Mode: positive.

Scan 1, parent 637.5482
67.0546:1 69.0701:1 70.0655:32[C4H8N+] 81.0702:3 83.0857:2 95.0856:3 97.1011:3 109.1011:3 115.0864:100[C5H11N2O+] 116.0703:6[C5H10NO2+] 133.0966:3 135.1164:2 141.0653:2 159.0756:4 184.0726:14[C9H12O4+•] 185.0759:3 319.3098:1 347.3034:8[C22H39N2O+] 357.3099:1 359.3038:2 365.3145:16[C22H41N2O2+] 366.2977:9 369.3098:4 377.3141:5[C23H41N2O2+] 378.2993:2 383.3252:9[C22H43N2O3+] 395.3263:3
Interpretation: [M+H]+ of C38H72N2O5; a weak lead is CCCCCCC=CCCCCCCCC(=O)OC(CCCCCCCC)CCCCCCCC(=O)NC(CCCN)C(=O)O or something close to it. Class: Carboxylic acids and derivatives. Elutes at 1402 s.
Chance of each structure for C38H72N2O5 [M+H]+: CCCCCCC=CCCCCCCCC(=O)OC(CCCCCCCC)CCCCCCCC(=O)NC(CCCN)C(=O)O: 7%; CCCCCCCC=CCCCCCCCC(=O)OC(CCCCCCCC)CCCCCCC(=O)NC(CCCN)C(=O)O: 4%; CCCCCC=CCCCCCCCC(=O)OC(CCCCCCCCC)CCCCCCCC(=O)NC(CCCN)C(=O)O: 4%; something else: 85%

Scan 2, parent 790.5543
55.0548:4 56.0501:14[C3H6N+] 57.0340:1 57.0705:3 67.0547:9[C5H7+] 69.0703:10[C5H9+] 71.0859:3 79.0544:1 81.0701:14[C6H9+] 83.0858:13[C6H11+] 85.0762:1 93.0701:3 95.0856:14[C7H11+] 97.1012:9[C7H13+] 99.0805:1 104.0705:100[C4H10NO2+] 107.0854:4 109.1011:9[C8H13+] 111.1166:4[C8H15+] 121.1009:10[C9H13+] 123.1165:6[C9H15+] 128.1178:3 135.1164:8[C10H15+] 137.1319:3 149.1320:4[C11H17+] 151.1479:1 163.1475:2 165.1631:1 168.0780:2 184.0727:3 219.2103:3 237.2204:8[C16H29O+] 261.2568:2 279.2661:3 589.5167:59[C38H69O4+]
Interpretation: Likely the lipid PS 36:1 (C42H80NO10P, [M+H]+). Elutes at 1404 s.

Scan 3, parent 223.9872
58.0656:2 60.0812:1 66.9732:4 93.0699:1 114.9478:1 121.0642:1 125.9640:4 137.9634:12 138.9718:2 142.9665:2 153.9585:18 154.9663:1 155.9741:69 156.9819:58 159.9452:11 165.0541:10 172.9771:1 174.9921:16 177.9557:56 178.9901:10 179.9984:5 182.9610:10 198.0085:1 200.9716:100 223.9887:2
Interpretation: Reads as inorganic or metal-containing ion. Elutes at 1398 s.

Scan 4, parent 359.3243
67.8979:4 90.0550:100[C3H8NO2+] 91.1240:3 95.0855:14[C7H11+] 99.1013:4 132.1014:81[C6H14NO2+] 254.2101:17 272.2199:6
Interpretation: C20H43N2O3+; most likely C20H39NO3 as [M+NH4]+. No structure assigned. Class: Carboxylic acids and derivatives. Elutes at 1405 s.

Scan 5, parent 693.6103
70.0655:32[C4H8N+] 81.0702:1 83.0858:2 95.0857:1 97.0763:1 97.1011:2 115.0863:100[C5H11N2O+] 116.0703:8[C5H10NO2+] 121.1006:1 133.0967:4 135.1162:1 141.0653:3 157.0961:1 159.0758:2 265.2514:3 333.3250:2 337.3184:1 361.3197:10[C23H41N2O+] 379.3300:19[C23H43N2O2+] 380.3140:11[C23H42NO3+] 397.3407:11[C23H45N2O3+] 411.3564:4 415.3498:2
Interpretation: C42H81N2O5+; most likely C42H80N2O5 as [M+H]+. No structure assigned. Class: Carboxylic acids and derivatives. Elutes at 1397 s.
Chance of each structure for C42H80N2O5 [M+H]+: CCCCCCCCCCCCCCCC(CC(=O)NC(CCCN)C(=O)O)OC(=O)CCCCCCCCCC1CC1CCCCCC: 24%; CCCCCCCCCC=CCCCCCCCC(=O)OC(CCCCCCCCC)CCCCCCCC(=O)NC(CCCN)C(=O)O: 3%; CCCCCCCCC=CCCCCCCCCC(=O)OC(CCCCCCCCCCCCCCC)CC(=O)NC(CCCN)C(=O)O (in silico): 3%; something else: 70%

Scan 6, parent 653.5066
57.0706:4 60.0448:18[C2H6NO+] 69.0702:6[C5H9+] 70.0653:5[C4H8N+] 81.0700:14[C6H9+] 83.0857:14[C6H11+] 88.0395:6[C3H6NO2+] 95.0856:14[C7H11+] 97.1012:16[C7H13+] 106.0498:55[C3H8NO3+] 109.1010:12[C8H13+] 111.1167:5[C8H15+] 115.0863:37[C5H11N2O+] 116.0338:4[C4H6NO3+] 121.1008:10[C9H13+] 123.1166:11[C9H15+] 135.1160:5[C10H15+] 137.1317:4[C10H17+] 145.0601:100[C5H9N2O3+] 163.0707:11[C5H11N2O4+] 184.0725:11[C9H12O4+•] 233.2256:17[C17H29+] 237.2200:5[C16H29O+] 249.2200:6[C17H29O+] 251.2355:33[C17H31O+] 278.2469:20[C18H32NO+] 280.2625:44[C18H34NO+] 296.2577:5[C18H34NO2+] 298.2744:6[C18H36NO2+] 306.2409:9[C19H32NO2+] 308.2572:30[C19H34NO2+] 326.2676:4 393.2731:9[C22H37N2O4+] 395.2898:19[C22H39N2O4+] 411.2836:4 413.2983:15[C22H41N2O5+]
Interpretation: [M+H]+ of C37H68N2O7; a weak lead is CCCCCC=CCCCCCCCC(=O)OC(CCCCCCCC)CCCCCCCC(=O)NCC(=O)NC(CO)C(=O)O or something close to it. Class: Carboxylic acids and derivatives. Elutes at 1411 s.
Chance of each structure for C37H68N2O7 [M+H]+: CC(C)CCCCCCCC=CCCC(=O)OC(CCCCCCCCCCCC(C)C)CC(=O)NCC(=O)NC(CO)C(=O)O: 30%; CCCCCC=CCCCCCCCC(=O)OC(CCCCCCCC)CCCCCCCC(=O)NCC(=O)NC(CO)C(=O)O: 8%; something else: 62%

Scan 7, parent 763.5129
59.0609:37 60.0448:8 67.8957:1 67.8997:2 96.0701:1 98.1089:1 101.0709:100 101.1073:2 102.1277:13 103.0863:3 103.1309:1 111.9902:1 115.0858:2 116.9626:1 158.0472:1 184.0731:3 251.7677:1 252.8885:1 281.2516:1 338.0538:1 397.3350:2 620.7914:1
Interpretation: Small ions: 102.1277 C6H16N+, 101.0709 C4H9N2O+, 60.0448 C2H6NO+, 59.0609 C2H7N2+. No formula scored well. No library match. Elutes at 1398 s.

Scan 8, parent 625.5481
69.0702:2 70.0655:26[C4H8N+] 81.0701:2 83.0855:2 84.0445:2 84.0810:3 95.0854:3 97.0759:1 97.1012:2 109.1009:1 111.1167:1 113.0707:1 115.0863:100[C5H11N2O+] 116.0704:6[C5H10NO2+] 129.0657:2 129.1018:3 130.0494:5[C5H8NO3+] 133.0966:3 135.1163:1 141.0653:2 147.0758:2 159.0758:2 233.2256:2 237.2211:2 251.2375:1 254.2471:1 319.3096:2 323.3042:2 347.3039:10 357.3100:6[C20H41N2O3+] 365.3145:23[C22H41N2O2+] 366.2989:11[C22H40NO3+] 383.3252:13[C22H43N2O3+] 401.3370:3 569.4072:2 625.5462:2[precursor]
Interpretation: C37H73N2O5+; most likely C37H72N2O5 as [M+H]+. No structure assigned. Class: Carboxylic acids and derivatives. Elutes at 1398 s.
Chance of each structure for C37H72N2O5 [M+H]+: Ornithine-containing lipid, CC(C)CCCCCCCCCCCC(=O)OC(CCCCCCCCCCCC(C)C)CC(=O)NC(CCCN)C(=O)O: 15%; CCCCCCCCCCCCCCC(CC(=O)NC(CCCN)C(=O)O)OC(=O)CCCCCCCCCCCC(C)C (in silico): 6%; CCCCCCCCCCCCCCC(=O)OC(CCCCCCCCCCCCCC)CC(=O)NC(CCCN)C(=O)O (in silico): 3%; something else: 76%

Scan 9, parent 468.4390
57.0704:4 58.0323:1 62.0605:11[C2H8NO+] 67.0547:7[C5H7+] 67.9004:3 69.0702:3 71.0859:7[C5H11+] 74.0967:4 81.0701:4 83.0856:2 85.0653:2 85.1010:2 89.0599:2 95.0857:2 97.1010:3 102.0915:4 109.1011:9[C8H13+] 110.1045:2 123.1164:3 148.0597:1 311.2926:23[C20H39O2+] 328.3195:10[C20H42NO2+] 335.6786:2 368.3506:100[C23H46NO2+] 389.1849:2 412.3787:6[C25H50NO3+ (C4H8 lost)] 468.4392:57[precursor]
Interpretation: [M+H]+ of C29H57NO3; a weak lead is CCCCCCCCCCCCCCCCCC(=O)OCCN1C(C)(C)CC(O)CC1(C)C or something close to it. Elutes at 1399 s.
Chance of each structure for C29H57NO3 [M+H]+: CCCCCCCCCCCCCCCCCC(=O)OCCN1C(C)(C)CC(O)CC1(C)C: 69%; something else: 31%

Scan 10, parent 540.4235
57.0704:2 67.0546:10[C5H7+] 69.0702:6[C5H9+] 81.0702:18[C6H9+] 83.0858:11[C6H11+] 86.9333:2 93.0697:3 95.0857:10[C7H11+] 97.1013:4[C7H13+] 107.0856:4[C8H11+] 109.1014:2 111.0803:3 121.1008:10[C9H13+] 123.1168:4[C9H15+] 133.1004:2 135.1163:14[C10H15+] 149.1319:14[C11H17+] 150.0027:2 159.1164:6[C12H15+] 195.1377:15[C12H19O2+] 219.2109:3 237.2204:3 245.8238:2 269.1472:4 269.1732:31[C15H25O4+] 311.2564:100[C19H35O3+] 340.3249:3 376.3492:3 378.4523:3 483.4216:3 505.3878:20[C31H53O5+ (H2O + NH3 lost)]
Interpretation: Ion formula probably C31H58NO6+. Elutes at 1396 s.

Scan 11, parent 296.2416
57.0338:3 58.9873:3 59.0497:100[C3H7O+] 89.0600:3 99.0805:3 117.0907:39[C6H13O2+] 118.1526:3 175.1319:5 251.1843:17[C12H27O5+ (C2H7N lost)]
Interpretation: C14H34NO5+; most likely C14H30O5 as [M+NH4]+. No structure assigned. Elutes at 1400 s.
Chance of each structure for C14H30O5 [M+NH4]+: CCOCC(C)OCC(C)OCC(C)OCC(C)O: 27%; 2-[2-[2-(2-ethoxypropoxy)propoxy]propoxy]propan-1-ol, CCOC(C)COC(C)COC(C)COC(C)CO: 8%; CCOCCCOCCCOCCCOCCCO (in silico): 3%; something else: 62%

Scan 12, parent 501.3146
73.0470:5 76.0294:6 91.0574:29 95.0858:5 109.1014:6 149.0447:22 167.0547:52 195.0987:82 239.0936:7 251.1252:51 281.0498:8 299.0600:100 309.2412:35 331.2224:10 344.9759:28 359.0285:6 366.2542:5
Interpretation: Reads as siloxane background ion. Elutes at 1399 s.

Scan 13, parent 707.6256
67.0546:2 70.0655:4 81.0701:2 83.0855:2 84.0810:27[C5H10N+] 95.0855:2 97.1011:2 109.1009:2 112.0755:3 115.0864:3 116.0704:10[C5H10NO2+] 121.1012:2 129.1018:100[C6H13N2O+] 130.0858:3 147.1123:12[C6H15N2O2+] 155.0810:4[C7H11N2O2+] 173.0915:4[C7H13N2O3+] 184.0727:3 265.2516:3 351.3369:2 375.3353:13[C24H43N2O+] 380.3142:12[C23H42NO3+] 393.3456:24[C24H45N2O2+] 411.3565:43[C24H47N2O3+] 425.3725:2 429.3674:16[C24H49N2O4+] 494.2525:4 495.2654:4 549.3113:5 550.3140:11 551.3251:2 552.4976:3 605.3744:3 606.3767:16 662.4388:9 707.6257:26[precursor]
Interpretation: Ion formula probably C43H83N2O5+. Elutes at 1407 s.

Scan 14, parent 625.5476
69.0702:1 70.0655:29[C4H8N+] 81.0702:2 83.0857:2 84.0446:1 84.0809:1 95.0856:2 97.1014:2 109.1013:1 111.1165:1 115.0864:100[C5H11N2O+] 116.0703:6[C5H10NO2+] 121.1009:2 123.1165:1 129.0653:1 129.1018:1 130.0495:3 133.0966:4[C5H13N2O2+] 135.1163:1 141.0655:3 147.0761:1 157.0965:1 159.0757:2 233.2251:2 251.2359:1 254.2470:1 319.3093:2 323.3039:1 347.3039:10 357.3094:5[C20H41N2O3+] 365.3147:24[C22H41N2O2+] 366.2989:11[C22H40NO3+] 383.3254:14[C22H43N2O3+] 401.3366:2 625.5482:2[precursor]
Interpretation: C37H73N2O5+; most likely C37H72N2O5 as [M+H]+. No structure assigned. Class: Carboxylic acids and derivatives. Elutes at 1419 s.
Chance of each structure for C37H72N2O5 [M+H]+: Ornithine-containing lipid, CC(C)CCCCCCCCCCCC(=O)OC(CCCCCCCCCCCC(C)C)CC(=O)NC(CCCN)C(=O)O: 15%; CCCCCCCCCCCCCCC(CC(=O)NC(CCCN)C(=O)O)OC(=O)CCCCCCCCCCCC(C)C (in silico): 6%; CCCCCCCCCCCCCCC(=O)OC(CCCCCCCCCCCCCC)CC(=O)NC(CCCN)C(=O)O (in silico): 3%; something else: 76%

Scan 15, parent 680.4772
81.0700:2 99.9278:2 115.0866:3 133.0603:3 176.2004:2 184.0717:4 439.1994:10 495.2643:100[C30H40O4P+] 505.8927:2 551.3260:65[C34H48O4P+] 607.3882:19[C38H56O4P+ (C4H11N lost)]
Interpretation: [M+NH4]+ of C42H63O4P; best candidate, uncertain: Tris(2,4-di-tert-butylphenyl)phosphate, CC(C)(C)c1ccc(OP(=O)(Oc2ccc(C(C)(C)C)cc2C(C)(C)C)Oc2ccc(C(C)(C)C)cc2C(C)(C)C)c(C(C)(C)C)c1. Class: Organic phosphoric acids and derivatives. Elutes at 1417 s.
Chance of each structure for C42H63O4P [M+NH4]+: Tris(2,4-di-tert-butylphenyl)phosphate, CC(C)(C)c1ccc(OP(=O)(Oc2ccc(C(C)(C)C)cc2C(C)(C)C)Oc2ccc(C(C)(C)C)cc2C(C)(C)C)c(C(C)(C)C)c1: 63%; something else: 37%

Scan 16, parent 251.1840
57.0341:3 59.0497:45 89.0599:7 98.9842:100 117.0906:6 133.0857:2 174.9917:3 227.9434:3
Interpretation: The ion is C12H27O5+. Some main peaks are unassigned, so the spectrum may be mixed. Elutes at 1414 s.

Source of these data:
Species: Olleya algicola
MS platform: Q Exactive Plus
Study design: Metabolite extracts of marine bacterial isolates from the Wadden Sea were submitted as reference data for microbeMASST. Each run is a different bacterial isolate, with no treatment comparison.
Preparation in this study: Bacterial metabolite extracts analysed on a Q Exactive Plus LC-MS/MS.
Setting: Wadden Sea isolate
Material: bacterial metabolite extract
Data set: microbeMASST submission MPI Bremen
